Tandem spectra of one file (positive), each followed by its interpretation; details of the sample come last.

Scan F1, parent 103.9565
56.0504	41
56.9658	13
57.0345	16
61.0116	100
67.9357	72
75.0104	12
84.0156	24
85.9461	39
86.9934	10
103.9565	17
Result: Probably not a sample metabolite as such: chromium adduct ion, CrH4O3+. Estimated probability 0.71. Observed at 1.3 min.

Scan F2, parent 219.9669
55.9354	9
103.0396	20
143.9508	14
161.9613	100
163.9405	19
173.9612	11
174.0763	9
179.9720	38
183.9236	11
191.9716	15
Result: Reads as inorganic or metal-containing ion. Estimated probability 0.80. Observed at 1.3 min.

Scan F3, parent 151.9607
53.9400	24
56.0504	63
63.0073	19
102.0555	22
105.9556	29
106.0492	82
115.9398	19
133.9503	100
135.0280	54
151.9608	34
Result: Mass differences fit H2O to 133.9503, 2 H2O to 115.9398, CH2O2 to 105.9556. Formula: undetermined. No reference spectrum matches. Observed at 1.3 min.

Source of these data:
Organism or sample type: Mus musculus
Instrument: Q-Exactive
Study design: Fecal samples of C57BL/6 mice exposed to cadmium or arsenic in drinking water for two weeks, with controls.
Material: feces
Time: 2 weeks exposure
Medium: drinking water
Method: nanoLC Q-Exactive positive DDA
Strain: C57BL/6
Study: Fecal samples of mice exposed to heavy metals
